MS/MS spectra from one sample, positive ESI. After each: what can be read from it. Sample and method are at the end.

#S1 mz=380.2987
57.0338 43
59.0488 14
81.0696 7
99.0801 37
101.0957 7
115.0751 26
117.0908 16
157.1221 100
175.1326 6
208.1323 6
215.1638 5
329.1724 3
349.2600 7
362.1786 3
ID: Best ion formula, uncertain: C19H42NO6+. Elutes at 13.2 min.
Fragment ions: m/z 57.0338 C3H5O+ | m/z 59.0488 C3H7O+ | m/z 81.0696 C6H9+ | m/z 99.0801 C6H11O+ | m/z 101.0957 C6H13O+ | m/z 115.0751 C6H11O2+ | m/z 117.0908 C6H13O2+ | m/z 157.1221 C9H17O2+ | m/z 175.1326 C9H19O3+ | m/z 208.1323 C12H18NO2+
Ranked candidates for C19H38O6 [M+NH4]+: 0.17 C=CCOCC(C)OCC(C)OCC(C)OCC(C)OCC(C)OC (in silico) | 0.83 something else

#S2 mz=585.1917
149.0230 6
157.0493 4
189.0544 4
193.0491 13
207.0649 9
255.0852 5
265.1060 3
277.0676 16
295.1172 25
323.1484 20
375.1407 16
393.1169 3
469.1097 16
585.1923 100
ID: Best ion formula, uncertain: C28H34NaO12+. Elutes at 13.4 min.
Fragment ions: m/z 149.0230 C8H5O3+ | m/z 157.0493 C7H9O4+ | m/z 189.0544 C11H9O3+ | m/z 193.0491 C10H9O4+ | m/z 207.0649 C11H11O4+ | m/z 255.0852 C12H15O6+ | m/z 265.1060 C14H17O5+ | m/z 277.0676 C12H14NaO6+ | m/z 295.1172 C15H19O6+ | m/z 323.1484 C17H23O6+ | m/z 375.1407 C18H24NaO7+ | m/z 393.1169 C19H21O9+ | m/z 469.1097 C22H22NaO10+ | m/z 585.1923 C28H34NaO12+ precursor

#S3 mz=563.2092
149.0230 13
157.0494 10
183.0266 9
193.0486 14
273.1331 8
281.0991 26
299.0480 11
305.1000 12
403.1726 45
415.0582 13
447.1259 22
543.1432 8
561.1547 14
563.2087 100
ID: Best ion formula, uncertain: C28H35O12+. This ion alone may not settle the call. Elutes at 13.5 min.
Fragment ions: m/z 149.0230 C8H5O3+ | m/z 157.0494 C7H9O4+ | m/z 193.0486 C10H9O4+ | m/z 273.1331 C13H21O6+ | m/z 305.1000 C16H17O6+ | m/z 403.1726 C22H27O7+ | m/z 447.1259 C22H23O10+ | m/z 563.2087 C28H35O12+ precursor

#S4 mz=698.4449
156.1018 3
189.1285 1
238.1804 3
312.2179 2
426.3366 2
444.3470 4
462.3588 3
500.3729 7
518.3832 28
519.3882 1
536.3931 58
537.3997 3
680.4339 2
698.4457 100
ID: Neutral losses: C6H10O5 to 536.3931, C6H12O6 to 518.3832. Elutes at 13.5 min.

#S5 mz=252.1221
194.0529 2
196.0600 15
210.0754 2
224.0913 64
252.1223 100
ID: Likely CCOC(=O)c1cc(C(=O)OCC)c(C)nc1C (C13H17NO4, [M+H]+). Likely class: Pyridines and derivatives. Elutes at 13.6 min.
Fragment ions: m/z 196.0600 C9H10NO4+ (C4H8 lost) | m/z 224.0913 C11H14NO4+ (C2H4 lost) | m/z 252.1223 C13H18NO4+ precursor
Ranked candidates for C13H17NO4 [M+H]+: 0.72 CCOC(=O)c1cc(C(=O)OCC)c(C)nc1C | 0.08 diethyl 2-ethylpyridine-3,5-dicarboxylate, CCOC(=O)c1cnc(CC)c(C(=O)OCC)c1 | 0.20 something else

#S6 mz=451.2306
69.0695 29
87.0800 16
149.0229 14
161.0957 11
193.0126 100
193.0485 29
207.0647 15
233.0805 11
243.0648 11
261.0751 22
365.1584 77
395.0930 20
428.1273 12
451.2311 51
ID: Best ion formula, uncertain: C24H35O8+. Elutes at 13.7 min.
Fragment ions: m/z 69.0695 C5H9+ | m/z 87.0800 C5H11O+ | m/z 149.0229 C8H5O3+ | m/z 161.0957 C11H13O+ | m/z 193.0126 C9H5O5+ | m/z 193.0485 C10H9O4+ | m/z 207.0647 C11H11O4+ | m/z 233.0805 C13H13O4+ | m/z 243.0648 C14H11O4+ | m/z 261.0751 C14H13O5+ | m/z 365.1584 C19H25O7+ (C5H10O lost) | m/z 451.2311 C24H35O8+ precursor

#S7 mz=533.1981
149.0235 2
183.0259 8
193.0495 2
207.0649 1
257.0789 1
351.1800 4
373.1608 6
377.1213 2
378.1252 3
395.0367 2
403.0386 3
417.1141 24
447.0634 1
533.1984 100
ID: Best ion formula, uncertain: C27H33O11+. This ion alone may not settle the call. Elutes at 14.0 min.

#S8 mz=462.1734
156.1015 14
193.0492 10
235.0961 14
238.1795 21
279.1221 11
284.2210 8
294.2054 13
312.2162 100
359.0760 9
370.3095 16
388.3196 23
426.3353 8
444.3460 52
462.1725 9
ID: Composition C23H28NO9+; not identified further. This scan alone may not settle the call. Some main peaks are unassigned, so the spectrum may be mixed. Elutes at 14.2 min.

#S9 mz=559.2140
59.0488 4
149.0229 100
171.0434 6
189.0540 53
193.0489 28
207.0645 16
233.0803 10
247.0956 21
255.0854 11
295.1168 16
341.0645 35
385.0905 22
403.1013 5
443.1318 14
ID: Best ion formula, uncertain: C29H35O11+. Elutes at 14.3 min.
Fragment ions: m/z 59.0488 C3H7O+ | m/z 149.0229 C8H5O3+ | m/z 171.0434 C11H7O2+ | m/z 189.0540 C11H9O3+ | m/z 193.0489 C10H9O4+ | m/z 207.0645 C11H11O4+ | m/z 233.0803 C13H13O4+ | m/z 247.0956 C14H15O4+ | m/z 255.0854 C12H15O6+ | m/z 295.1168 C15H19O6+ | m/z 341.0645 C18H13O7+ | m/z 385.0905 C20H17O8+ | m/z 403.1013 C20H19O9+ | m/z 443.1318 C23H23O9+

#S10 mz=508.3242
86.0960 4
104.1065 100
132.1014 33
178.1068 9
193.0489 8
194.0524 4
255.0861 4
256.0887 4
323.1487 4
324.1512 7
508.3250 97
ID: Tentatively CCC=CCC=CCC=CCC=CCC=CCC(=O)OCC(O)COC(OCC[N+](C)(C)C)C(=O)[O-] or a related isomer (C28H45NO7, [M+H]+). Elutes at 14.4 min.
Fragment ions: m/z 104.1065 C5H14NO+ | m/z 132.1014 C6H14NO2+ | m/z 178.1068 C7H16NO4+ | m/z 193.0489 C10H9O4+ | m/z 508.3250 C28H46NO7+ precursor
Ranked candidates for C28H45NO7 [M+H]+: 0.40 CCC=CCC=CCC=CCC=CCC=CCC(=O)OCC(O)COC(OCC[N+](C)(C)C)C(=O)[O-] | 0.60 something else

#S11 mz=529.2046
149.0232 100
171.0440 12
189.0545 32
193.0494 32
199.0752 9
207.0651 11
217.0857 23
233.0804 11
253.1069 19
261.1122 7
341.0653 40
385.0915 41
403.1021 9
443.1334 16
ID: Best ion formula, uncertain: C28H33O10+. Elutes at 14.8 min.
Fragment ions: m/z 149.0232 C8H5O3+ | m/z 171.0440 C11H7O2+ | m/z 189.0545 C11H9O3+ | m/z 193.0494 C10H9O4+ | m/z 199.0752 C13H11O2+ | m/z 207.0651 C11H11O4+ | m/z 217.0857 C13H13O3+ | m/z 233.0804 C13H13O4+ | m/z 253.1069 C13H17O5+ | m/z 261.1122 C15H17O4+ | m/z 341.0653 C18H13O7+ | m/z 385.0915 C20H17O8+ | m/z 403.1021 C20H19O9+ | m/z 443.1334 C23H23O9+ (C5H10O lost)

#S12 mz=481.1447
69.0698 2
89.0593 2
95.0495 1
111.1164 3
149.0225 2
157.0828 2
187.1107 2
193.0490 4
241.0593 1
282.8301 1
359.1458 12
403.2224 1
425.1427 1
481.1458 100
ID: Likely formula C24H26O9 ([M+Na]+, ion C24H26NaO9+). This ion alone may not settle the call. Elutes at 15.1 min.
Fragment ions: m/z 69.0698 C5H9+ | m/z 89.0593 C4H9O2+ | m/z 95.0495 C6H7O+ | m/z 111.1164 C8H15+ | m/z 149.0225 C8H5O3+ | m/z 157.0828 C6H14NaO3+ | m/z 187.1107 C13H15O+ | m/z 193.0490 C10H9O4+ | m/z 481.1458 C24H26NaO9+ precursor

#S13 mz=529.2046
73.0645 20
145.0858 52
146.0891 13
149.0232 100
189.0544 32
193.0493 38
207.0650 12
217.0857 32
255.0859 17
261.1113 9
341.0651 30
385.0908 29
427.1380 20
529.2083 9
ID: Best ion formula, uncertain: C28H33O10+. Elutes at 15.2 min.
Fragment ions: m/z 73.0645 C4H9O+ | m/z 145.0858 C7H13O3+ | m/z 149.0232 C8H5O3+ | m/z 189.0544 C11H9O3+ | m/z 193.0493 C10H9O4+ | m/z 207.0650 C11H11O4+ | m/z 217.0857 C13H13O3+ | m/z 255.0859 C12H15O6+ | m/z 261.1113 C15H17O4+ | m/z 341.0651 C18H13O7+ | m/z 385.0908 C20H17O8+ | m/z 427.1380 C23H23O8+ | m/z 529.2083 C28H33O10+ precursor

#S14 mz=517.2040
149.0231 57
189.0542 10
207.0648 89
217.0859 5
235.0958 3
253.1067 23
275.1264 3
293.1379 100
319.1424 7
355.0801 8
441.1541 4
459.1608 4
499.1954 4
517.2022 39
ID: Likely formula C27H32O10 ([M+H]+, ion C27H33O10+). Elutes at 15.3 min.
Fragment ions: m/z 149.0231 C8H5O3+ | m/z 189.0542 C11H9O3+ | m/z 207.0648 C11H11O4+ | m/z 217.0859 C13H13O3+ | m/z 253.1067 C13H17O5+ | m/z 293.1379 C16H21O5+ | m/z 355.0801 C19H15O7+ | m/z 441.1541 C24H25O8+ (C3H8O2 lost) | m/z 517.2022 C27H33O10+ precursor

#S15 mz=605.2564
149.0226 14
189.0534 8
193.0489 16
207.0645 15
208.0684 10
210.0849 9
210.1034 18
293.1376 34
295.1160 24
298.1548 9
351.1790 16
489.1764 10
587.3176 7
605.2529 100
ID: Unassigned. Elutes at 15.4 min.

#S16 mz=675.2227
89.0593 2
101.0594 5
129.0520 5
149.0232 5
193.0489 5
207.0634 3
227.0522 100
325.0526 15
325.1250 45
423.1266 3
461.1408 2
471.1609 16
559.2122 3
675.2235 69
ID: Likely formula C31H40O15 ([M+Na]+, ion C31H40NaO15+). Elutes at 15.8 min.
Fragment ions: m/z 101.0594 C5H9O2+ | m/z 129.0520 C4H10NaO3+ | m/z 149.0232 C8H5O3+ | m/z 193.0489 C10H9O4+ | m/z 227.0522 C8H12NaO6+ | m/z 325.0526 C12H14NaO9+ | m/z 325.1250 C14H22NaO7+ | m/z 471.1609 C23H28NaO9+ | m/z 675.2235 C31H40NaO15+ precursor

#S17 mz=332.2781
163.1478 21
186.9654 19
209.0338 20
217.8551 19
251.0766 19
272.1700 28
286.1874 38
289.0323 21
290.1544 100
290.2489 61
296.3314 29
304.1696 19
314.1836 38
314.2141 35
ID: Not annotated. Elutes at 15.8 min.

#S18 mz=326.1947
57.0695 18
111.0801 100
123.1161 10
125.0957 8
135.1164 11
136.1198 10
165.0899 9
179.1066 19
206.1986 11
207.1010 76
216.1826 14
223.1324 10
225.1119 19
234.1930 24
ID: Likely formula C17H24O5 ([M+NH4]+, ion C17H28NO5+). Elutes at 16.1 min.
Fragment ions: m/z 57.0695 C4H9+ | m/z 111.0801 C7H11O+ | m/z 123.1161 C9H15+ | m/z 125.0957 C8H13O+ | m/z 135.1164 C10H15+ | m/z 165.0899 C10H13O2+ | m/z 179.1066 C11H15O2+ | m/z 207.1010 C12H15O3+ | m/z 223.1324 C13H19O3+ | m/z 225.1119 C12H17O4+

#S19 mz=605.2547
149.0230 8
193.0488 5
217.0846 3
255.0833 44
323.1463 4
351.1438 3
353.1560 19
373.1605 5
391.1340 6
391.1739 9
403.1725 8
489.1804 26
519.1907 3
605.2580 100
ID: Best ion formula, uncertain: C31H41O12+. This scan alone may not settle the call. Elutes at 16.1 min.

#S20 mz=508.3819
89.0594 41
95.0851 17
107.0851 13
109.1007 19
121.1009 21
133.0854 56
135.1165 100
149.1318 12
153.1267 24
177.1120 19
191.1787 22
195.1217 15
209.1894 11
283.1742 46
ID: Likely formula C26H50O8 ([M+NH4]+, ion C26H54NO8+). Elutes at 16.3 min.
Fragment ions: m/z 89.0594 C4H9O2+ | m/z 95.0851 C7H11+ | m/z 107.0851 C8H11+ | m/z 109.1007 C8H13+ | m/z 121.1009 C9H13+ | m/z 133.0854 C6H13O3+ | m/z 135.1165 C10H15+ | m/z 149.1318 C11H17+ | m/z 153.1267 C10H17O+ | m/z 177.1120 C8H17O4+ | m/z 191.1787 C14H23+ | m/z 195.1217 C8H19O5+ | m/z 209.1894 C14H25O+ | m/z 283.1742 C12H27O7+

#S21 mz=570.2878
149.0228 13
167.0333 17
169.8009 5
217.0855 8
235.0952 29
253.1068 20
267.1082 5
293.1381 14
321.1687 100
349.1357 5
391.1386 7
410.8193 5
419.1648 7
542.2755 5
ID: Likely formula C28H40O11 ([M+NH4]+, ion C28H44NO11+). Elutes at 16.5 min.
Fragment ions: m/z 149.0228 C8H5O3+ | m/z 167.0333 C8H7O4+ | m/z 217.0855 C13H13O3+ | m/z 235.0952 C13H15O4+ | m/z 253.1068 C13H17O5+ | m/z 293.1381 C16H21O5+ | m/z 321.1687 C18H25O5+

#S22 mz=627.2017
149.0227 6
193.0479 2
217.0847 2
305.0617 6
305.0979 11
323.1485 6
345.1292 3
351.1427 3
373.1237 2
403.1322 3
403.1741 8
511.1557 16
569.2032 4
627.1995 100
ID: Best ion formula, uncertain: C30H36NaO13+. Elutes at 16.6 min.
Fragment ions: m/z 149.0227 C8H5O3+ | m/z 217.0847 C13H13O3+ | m/z 305.0617 C13H14NaO7+ | m/z 305.0979 C14H18NaO6+ | m/z 323.1485 C17H23O6+ | m/z 345.1292 C17H22NaO6+ | m/z 351.1427 C18H23O7+ | m/z 373.1237 C18H22NaO7+ | m/z 403.1741 C22H27O7+ | m/z 511.1557 C25H28NaO10+ | m/z 627.1995 C30H36NaO13+ precursor

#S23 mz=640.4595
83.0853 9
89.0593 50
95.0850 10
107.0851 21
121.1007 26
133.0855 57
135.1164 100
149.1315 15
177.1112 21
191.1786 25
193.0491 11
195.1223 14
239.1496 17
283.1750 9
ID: Best ion formula, uncertain: C32H66NO11+. This spectrum alone may not be enough to confirm it. Elutes at 16.7 min.
Fragment ions: m/z 83.0853 C6H11+ | m/z 89.0593 C4H9O2+ | m/z 95.0850 C7H11+ | m/z 107.0851 C8H11+ | m/z 121.1007 C9H13+ | m/z 133.0855 C6H13O3+ | m/z 135.1164 C10H15+ | m/z 149.1315 C11H17+ | m/z 177.1112 C8H17O4+ | m/z 191.1786 C14H23+ | m/z 193.0491 C10H9O4+ | m/z 195.1223 C8H19O5+ | m/z 283.1750 C12H27O7+

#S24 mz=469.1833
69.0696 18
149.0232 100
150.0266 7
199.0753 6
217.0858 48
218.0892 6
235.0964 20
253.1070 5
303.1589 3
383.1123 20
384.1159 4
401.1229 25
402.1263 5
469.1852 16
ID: Best ion formula, uncertain: C26H29O8+. Elutes at 16.8 min.
Fragment ions: m/z 69.0696 C5H9+ | m/z 149.0232 C8H5O3+ | m/z 199.0753 C13H11O2+ | m/z 217.0858 C13H13O3+ | m/z 235.0964 C13H15O4+ | m/z 253.1070 C13H17O5+ | m/z 383.1123 C21H19O7+ (C5H10O lost) | m/z 401.1229 C21H21O8+ (C5H8 lost) | m/z 469.1852 C26H29O8+ precursor

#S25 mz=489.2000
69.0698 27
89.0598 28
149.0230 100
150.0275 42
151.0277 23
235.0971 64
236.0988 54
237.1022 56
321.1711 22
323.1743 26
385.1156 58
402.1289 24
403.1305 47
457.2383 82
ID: Best ion formula, uncertain: C26H31O9+. The selected precursor is its M+2 isotope peak. Elutes at 16.9 min.

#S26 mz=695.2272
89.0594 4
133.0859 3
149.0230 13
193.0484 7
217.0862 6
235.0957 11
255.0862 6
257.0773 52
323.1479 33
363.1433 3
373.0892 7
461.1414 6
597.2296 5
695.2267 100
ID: Likely formula C34H40O14 ([M+Na]+, ion C34H40NaO14+). Elutes at 17.1 min.
Fragment ions: m/z 89.0594 C4H9O2+ | m/z 133.0859 C6H13O3+ | m/z 149.0230 C8H5O3+ | m/z 193.0484 C10H9O4+ | m/z 217.0862 C13H13O3+ | m/z 235.0957 C13H15O4+ | m/z 255.0862 C12H15O6+ | m/z 257.0773 C13H14NaO4+ | m/z 323.1479 C17H23O6+ | m/z 363.1433 C19H23O7+ | m/z 373.0892 C17H18NaO8+ | m/z 695.2267 C34H40NaO14+ precursor

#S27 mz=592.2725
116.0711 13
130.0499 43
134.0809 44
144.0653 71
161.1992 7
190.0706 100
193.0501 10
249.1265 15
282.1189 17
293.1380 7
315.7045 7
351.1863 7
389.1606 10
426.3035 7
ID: Fragments with one fitting formula: 144.0653 C6H10NO3+, 134.0809 C5H12NO3+, 130.0499 C5H8NO3+. Elutes at 17.2 min.

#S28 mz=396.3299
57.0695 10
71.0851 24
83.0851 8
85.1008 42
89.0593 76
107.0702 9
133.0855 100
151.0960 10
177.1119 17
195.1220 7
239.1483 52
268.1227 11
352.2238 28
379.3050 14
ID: Tentatively 2-[2-[2-[2-(2-decoxyethoxy)ethoxy]ethoxy]ethoxy]ethanol, CCCCCCCCCCOCCOCCOCCOCCOCCO or a related isomer (C20H42O6, [M+NH4]+). Elutes at 17.4 min.
Fragment ions: m/z 57.0695 C4H9+ | m/z 71.0851 C5H11+ | m/z 83.0851 C6H11+ | m/z 85.1008 C6H13+ | m/z 89.0593 C4H9O2+ | m/z 107.0702 C4H11O3+ | m/z 133.0855 C6H13O3+ | m/z 151.0960 C6H15O4+ | m/z 177.1119 C8H17O4+ | m/z 195.1220 C8H19O5+ | m/z 239.1483 C10H23O6+ | m/z 379.3050 C20H43O6+ (NH3 lost)
Ranked candidates for C20H42O6 [M+NH4]+: 0.50 2-[2-[2-[2-(2-decoxyethoxy)ethoxy]ethoxy]ethoxy]ethanol, CCCCCCCCCCOCCOCCOCCOCCOCCO | 0.06 CCCCC(C)CCCCOCCOCCOCCOCCOCCO | 0.05 CCCCCCC(C)CCOCCOCCOCCOCCOCCO | 0.04 CC(C)CCCCCCCOCCOCCOCCOCCOCCO | 0.04 CCCCCC(C)CCCOCCOCCOCCOCCOCCO | 0.31 something else

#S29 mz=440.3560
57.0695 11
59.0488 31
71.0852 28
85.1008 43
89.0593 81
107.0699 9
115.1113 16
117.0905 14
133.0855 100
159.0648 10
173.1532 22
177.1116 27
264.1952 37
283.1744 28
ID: Tentatively CCCCCCCCCCOCCOCCOCCOCCOCCOCCO or a related isomer (C22H46O7, [M+NH4]+). Elutes at 17.5 min.
Fragment ions: m/z 57.0695 C4H9+ | m/z 59.0488 C3H7O+ | m/z 71.0852 C5H11+ | m/z 85.1008 C6H13+ | m/z 89.0593 C4H9O2+ | m/z 107.0699 C4H11O3+ | m/z 115.1113 C7H15O+ | m/z 117.0905 C6H13O2+ | m/z 133.0855 C6H13O3+ | m/z 159.0648 C7H11O4+ | m/z 173.1532 C10H21O2+ | m/z 177.1116 C8H17O4+ | m/z 283.1744 C12H27O7+
Ranked candidates for C22H46O7 [M+NH4]+: 0.60 CCCCCCCCCCOCCOCCOCCOCCOCCOCCO | 0.06 CC(C)CCCCCCCOCCOCCOCCOCCOCCOCCO | 0.34 something else

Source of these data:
Source given for the study: environmental samples
Mass spectrometer: LTQ Orbitrap Elite
Preparation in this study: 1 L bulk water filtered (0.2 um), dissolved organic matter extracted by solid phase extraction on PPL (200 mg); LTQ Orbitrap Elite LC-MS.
Material: bulk seawater dissolved organic matter
Extract: solid phase extraction, PPL 200 mg
Study: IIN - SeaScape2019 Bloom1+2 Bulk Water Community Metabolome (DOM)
